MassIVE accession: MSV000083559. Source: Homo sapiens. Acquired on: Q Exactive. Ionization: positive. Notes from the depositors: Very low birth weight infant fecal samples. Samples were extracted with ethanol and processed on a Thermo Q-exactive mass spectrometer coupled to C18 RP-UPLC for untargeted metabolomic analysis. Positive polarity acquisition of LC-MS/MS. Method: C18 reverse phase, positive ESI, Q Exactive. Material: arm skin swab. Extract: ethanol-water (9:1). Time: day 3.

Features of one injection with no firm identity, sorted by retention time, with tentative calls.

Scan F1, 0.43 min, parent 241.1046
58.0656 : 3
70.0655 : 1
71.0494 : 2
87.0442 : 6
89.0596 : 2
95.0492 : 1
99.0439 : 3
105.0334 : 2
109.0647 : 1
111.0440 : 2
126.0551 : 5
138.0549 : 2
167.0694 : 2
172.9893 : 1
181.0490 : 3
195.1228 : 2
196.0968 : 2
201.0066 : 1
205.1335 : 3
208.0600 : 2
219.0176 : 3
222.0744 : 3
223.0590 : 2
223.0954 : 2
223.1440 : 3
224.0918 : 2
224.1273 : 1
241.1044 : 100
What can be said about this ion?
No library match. No formula scored well. Neutral losses: H2O to 223.0954. Small ions: 89.0596 C4H9O2+, 87.0442 C4H7O2+, 71.0494 C4H7O+, 70.0655 C4H8N+, 58.0656 C3H8N+. Commonly read as 89.0596 (polyethylene glycol unit), 70.0655 (proline immonium), though other structures fit.

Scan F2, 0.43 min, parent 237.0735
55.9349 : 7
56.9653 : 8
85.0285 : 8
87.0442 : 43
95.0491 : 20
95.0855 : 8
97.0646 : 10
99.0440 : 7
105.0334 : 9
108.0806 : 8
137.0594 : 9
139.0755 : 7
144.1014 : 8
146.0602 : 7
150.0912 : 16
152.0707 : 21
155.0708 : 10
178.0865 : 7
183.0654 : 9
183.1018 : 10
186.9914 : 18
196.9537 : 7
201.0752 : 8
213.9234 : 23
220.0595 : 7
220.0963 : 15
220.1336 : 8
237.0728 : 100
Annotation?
Tentative composition C10H14NaO5+. Another ion of the same compound would help confirm this.

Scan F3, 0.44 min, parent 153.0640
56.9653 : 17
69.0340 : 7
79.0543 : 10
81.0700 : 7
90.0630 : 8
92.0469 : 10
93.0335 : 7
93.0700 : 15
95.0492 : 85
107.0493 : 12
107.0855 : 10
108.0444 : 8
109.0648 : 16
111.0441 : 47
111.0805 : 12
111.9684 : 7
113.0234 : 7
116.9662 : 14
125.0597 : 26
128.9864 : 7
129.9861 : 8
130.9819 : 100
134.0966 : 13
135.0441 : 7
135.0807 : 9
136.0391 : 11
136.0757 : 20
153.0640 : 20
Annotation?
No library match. No formula scored well. Small ions: 125.0597 C7H9O2+, 111.0441 C6H7O2+, 109.0648 C7H9O+, 108.0444 C6H6NO+, 95.0492 C6H7O+, 93.0335 C6H5O+, 79.0543 C6H7+, 69.0340 C4H5O+.

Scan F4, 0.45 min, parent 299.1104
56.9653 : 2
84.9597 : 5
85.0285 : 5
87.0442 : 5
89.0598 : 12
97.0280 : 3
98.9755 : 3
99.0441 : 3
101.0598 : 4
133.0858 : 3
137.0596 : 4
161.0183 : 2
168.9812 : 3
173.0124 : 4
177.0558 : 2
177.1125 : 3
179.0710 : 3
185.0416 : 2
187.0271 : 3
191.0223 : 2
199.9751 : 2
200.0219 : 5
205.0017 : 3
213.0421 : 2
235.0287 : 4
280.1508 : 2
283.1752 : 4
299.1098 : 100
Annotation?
Tentative composition C12H20NaO7+. Another ion of the same compound would help confirm this.

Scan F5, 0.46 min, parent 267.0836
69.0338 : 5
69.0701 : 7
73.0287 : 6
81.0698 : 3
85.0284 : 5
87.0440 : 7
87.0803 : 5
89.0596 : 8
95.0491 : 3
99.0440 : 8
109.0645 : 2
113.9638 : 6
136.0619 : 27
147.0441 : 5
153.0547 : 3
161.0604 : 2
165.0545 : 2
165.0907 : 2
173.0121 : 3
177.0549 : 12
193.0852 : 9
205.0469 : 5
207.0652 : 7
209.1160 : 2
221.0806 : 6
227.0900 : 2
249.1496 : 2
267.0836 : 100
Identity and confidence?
Tentative composition C11H16NaO6+.
Peaks:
- 69.0338 C4H5O+ loss of C7H11NaO5
- 69.0701 C5H9+ loss of C6H7NaO6
- 73.0287 C3H5O2+ loss of C8H11NaO4
- 81.0698 C6H9+ loss of C5H7NaO6
- 85.0284 C4H5O2+ loss of C7H11NaO4
- 87.0440 C4H7O2+ loss of C7H9NaO4
- 87.0803 C5H11O+ loss of C6H5NaO5
- 89.0596 C4H9O2+ loss of C7H7NaO4
- 95.0491 C6H7O+ loss of C5H9NaO5
- 99.0440 C5H7O2+ loss of C6H9NaO4
- 109.0645 C7H9O+ loss of C4H7NaO5
- 147.0441 C9H7O2+ loss of C2H9NaO4
- 153.0547 C8H9O3+ loss of C3H7NaO3
- 161.0604 C10H9O2+ loss of CH7NaO4
- 165.0545 C9H9O3+ loss of C2H7NaO3
- 165.0907 C10H13O2+ loss of CH3NaO4
- 177.0549 C10H9O3+ loss of CH7NaO3
- 193.0852 C11H13O3+ loss of H3NaO3
- 205.0469 C9H10NaO4+ loss of C2H6O2
- 207.0652 C11H11O4+ loss of H5NaO2
- 267.0836 precursor

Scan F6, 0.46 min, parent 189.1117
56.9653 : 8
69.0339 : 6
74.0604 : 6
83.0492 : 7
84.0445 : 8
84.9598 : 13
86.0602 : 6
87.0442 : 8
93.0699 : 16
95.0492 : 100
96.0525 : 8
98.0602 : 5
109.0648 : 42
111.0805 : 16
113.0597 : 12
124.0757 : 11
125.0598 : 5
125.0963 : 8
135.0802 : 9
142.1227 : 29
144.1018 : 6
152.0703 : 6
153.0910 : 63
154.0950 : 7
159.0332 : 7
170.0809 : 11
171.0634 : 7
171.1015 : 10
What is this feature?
Likely formula C9H16O4 ([M+H]+, ion C9H17O4+).
Peaks:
- 69.0339 C4H5O+ loss of C5H12O3
- 83.0492 C5H7O+ loss of C4H10O3
- 87.0442 C4H7O2+ loss of C5H10O2
- 93.0699 C7H9+ loss of C2H8O4
- 95.0492 C6H7O+ loss of C3H10O3
- 109.0648 C7H9O+ loss of C2H8O3
- 111.0805 C7H11O+ loss of C2H6O3
- 113.0597 C6H9O2+ loss of C3H8O2
- 125.0598 C7H9O2+ loss of C2H8O2
- 135.0802 C9H11O+ loss of 3 H2O
- 153.0910 C9H13O2+ loss of 2 H2O
- 171.1015 C9H15O3+ loss of H2O

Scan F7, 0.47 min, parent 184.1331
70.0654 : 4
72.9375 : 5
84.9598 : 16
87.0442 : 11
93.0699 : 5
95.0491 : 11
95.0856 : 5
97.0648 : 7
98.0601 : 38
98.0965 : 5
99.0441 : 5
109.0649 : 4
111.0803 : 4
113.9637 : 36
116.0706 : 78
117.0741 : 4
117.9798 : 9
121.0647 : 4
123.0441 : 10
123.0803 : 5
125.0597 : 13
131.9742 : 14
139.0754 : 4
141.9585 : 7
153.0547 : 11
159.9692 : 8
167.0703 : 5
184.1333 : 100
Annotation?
Likely formula C10H17NO2 ([M+H]+, ion C10H18NO2+).
Peaks:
- 70.0654 C4H8N+ loss of C6H10O2
- 87.0442 C4H7O2+ loss of C6H11N
- 93.0699 C7H9+ loss of C3H9NO2
- 95.0491 C6H7O+ loss of C4H11NO
- 95.0856 C7H11+ loss of C3H7NO2
- 97.0648 C6H9O+ loss of C4H9NO
- 98.0601 C5H8NO+ loss of C5H10O
- 98.0965 C6H12N+ loss of C4H6O2
- 99.0441 C5H7O2+ loss of C5H11N
- 109.0649 C7H9O+ loss of C3H9NO
- 111.0803 C7H11O+ loss of C3H7NO
- 116.0706 C5H10NO2+ loss of C5H8
- 121.0647 C8H9O+ loss of C2H9NO
- 125.0597 C7H9O2+ loss of C3H9N
- 139.0754 C8H11O2+ loss of C2H7N
- 184.1333 precursor

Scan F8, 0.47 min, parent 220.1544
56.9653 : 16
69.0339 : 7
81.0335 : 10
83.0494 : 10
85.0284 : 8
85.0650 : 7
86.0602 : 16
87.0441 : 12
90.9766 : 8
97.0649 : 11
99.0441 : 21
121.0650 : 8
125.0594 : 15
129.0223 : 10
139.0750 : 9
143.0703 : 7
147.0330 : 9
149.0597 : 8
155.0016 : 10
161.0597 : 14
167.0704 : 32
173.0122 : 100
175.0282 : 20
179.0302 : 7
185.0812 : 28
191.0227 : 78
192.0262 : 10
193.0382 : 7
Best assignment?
Tentative composition C10H22NO4+. A better scan would help confirm this. Some main peaks are unassigned, so the spectrum may be mixed.

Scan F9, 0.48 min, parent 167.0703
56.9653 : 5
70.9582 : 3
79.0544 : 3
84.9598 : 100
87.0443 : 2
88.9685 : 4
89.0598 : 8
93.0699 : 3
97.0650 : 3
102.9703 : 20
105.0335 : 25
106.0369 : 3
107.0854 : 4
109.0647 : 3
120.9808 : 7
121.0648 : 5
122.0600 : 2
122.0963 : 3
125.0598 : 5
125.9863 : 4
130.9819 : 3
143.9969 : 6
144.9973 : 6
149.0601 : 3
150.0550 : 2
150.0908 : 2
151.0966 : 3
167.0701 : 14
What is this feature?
Composition C9H11O3+; not identified further. Possibly formed in the source. Some main peaks are unassigned, so the spectrum may be mixed.

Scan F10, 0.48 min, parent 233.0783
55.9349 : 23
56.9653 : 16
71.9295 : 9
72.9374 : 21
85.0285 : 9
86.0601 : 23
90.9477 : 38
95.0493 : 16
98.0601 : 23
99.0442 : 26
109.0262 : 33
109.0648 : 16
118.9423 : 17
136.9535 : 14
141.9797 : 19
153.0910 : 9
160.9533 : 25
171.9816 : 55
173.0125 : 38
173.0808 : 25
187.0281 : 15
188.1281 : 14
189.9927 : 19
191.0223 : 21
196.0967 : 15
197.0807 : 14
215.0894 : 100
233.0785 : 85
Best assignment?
Tentative composition C11H14NaO4+. Another ion of the same compound would help confirm this. Some main peaks are unassigned, so the spectrum may be mixed.

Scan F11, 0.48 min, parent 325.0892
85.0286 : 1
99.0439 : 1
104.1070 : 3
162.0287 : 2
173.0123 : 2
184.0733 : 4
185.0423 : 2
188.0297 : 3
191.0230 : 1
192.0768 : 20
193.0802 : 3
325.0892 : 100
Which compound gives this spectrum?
Tentative composition C13H18NaO8+. A better scan would help confirm this.

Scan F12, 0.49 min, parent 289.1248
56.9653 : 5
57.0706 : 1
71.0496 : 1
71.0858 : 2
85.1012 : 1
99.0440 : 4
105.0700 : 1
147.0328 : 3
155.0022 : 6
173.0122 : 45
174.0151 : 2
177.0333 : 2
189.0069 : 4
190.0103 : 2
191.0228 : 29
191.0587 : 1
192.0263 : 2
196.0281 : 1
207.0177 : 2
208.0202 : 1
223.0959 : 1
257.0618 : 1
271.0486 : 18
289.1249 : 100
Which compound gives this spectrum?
Composition C11H22NaO7+; not identified further. Another ion of the same compound would help confirm this.

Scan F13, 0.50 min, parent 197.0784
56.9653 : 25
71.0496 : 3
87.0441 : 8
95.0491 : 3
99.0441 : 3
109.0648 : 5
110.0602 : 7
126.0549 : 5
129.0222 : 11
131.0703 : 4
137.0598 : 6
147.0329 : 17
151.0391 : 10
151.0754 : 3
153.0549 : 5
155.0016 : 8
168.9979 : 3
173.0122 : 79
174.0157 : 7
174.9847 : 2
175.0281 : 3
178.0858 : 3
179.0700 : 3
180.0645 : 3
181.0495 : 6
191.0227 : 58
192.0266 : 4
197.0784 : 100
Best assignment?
Tentative composition C8H14NaO4+. A better scan would help confirm this. Some main peaks are unassigned, so the spectrum may be mixed.

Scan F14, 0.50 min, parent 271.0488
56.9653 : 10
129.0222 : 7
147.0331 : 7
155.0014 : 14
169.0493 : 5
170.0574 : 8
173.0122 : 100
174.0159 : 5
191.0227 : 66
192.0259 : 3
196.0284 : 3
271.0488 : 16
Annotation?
Likely metal adduct ion.

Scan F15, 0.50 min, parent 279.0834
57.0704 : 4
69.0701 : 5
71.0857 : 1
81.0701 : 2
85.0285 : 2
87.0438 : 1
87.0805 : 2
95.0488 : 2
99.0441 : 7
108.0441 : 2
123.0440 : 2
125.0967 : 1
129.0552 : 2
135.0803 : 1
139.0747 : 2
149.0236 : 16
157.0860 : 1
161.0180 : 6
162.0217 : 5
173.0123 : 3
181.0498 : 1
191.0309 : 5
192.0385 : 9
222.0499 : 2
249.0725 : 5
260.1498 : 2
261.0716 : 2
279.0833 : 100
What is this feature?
Tentative composition C12H16NaO6+. A better scan would help confirm this.
Chance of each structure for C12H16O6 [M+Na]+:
- phenylglucoside, OCC1OC(Oc2ccccc2)C(O)C(O)C1O: 18%
- 2-(hydroxymethyl)-5-(4-methoxyphenoxy)oxolane-3,4-diol, COc1ccc(OC2OC(CO)C(O)C2O)cc1: 4%
- 2-(hydroxymethyl)-5-(2-methoxyphenoxy)oxolane-3,4-diol, COc1ccccc1OC1OC(CO)C(O)C1O: 3%
- not listed: 75%
Peaks:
- 57.0704 C4H9+
- 69.0701 C5H9+
- 71.0857 C5H11+
- 81.0701 C6H9+ loss of C6H7NaO6
- 85.0285 C4H5O2+ loss of C8H11NaO4
- 87.0438 C4H7O2+ loss of C8H9NaO4
- 87.0805 C5H11O+ loss of C7H5NaO5
- 95.0488 C6H7O+ loss of C6H9NaO5
- 99.0441 C5H7O2+ loss of C7H9NaO4
- 123.0440 C7H7O2+ loss of C5H9NaO4
- 129.0552 C6H9O3+ loss of C6H7NaO3
- 135.0803 C9H11O+ loss of C3H5NaO5
- 139.0747 C8H11O2+ loss of C4H5NaO4
- 149.0236 C8H5O3+ loss of C4H11NaO3
- 157.0860 C8H13O3+ loss of C4H3NaO3
- 181.0498 C9H9O4+ loss of C3H7NaO2
- 191.0309 C8H8NaO4+ loss of C4H8O2
- 192.0385 C8H9NaO4+•
- 222.0499 C9H11NaO5+•
- 249.0725 C11H14NaO5+ loss of CH2O
- 279.0833 precursor
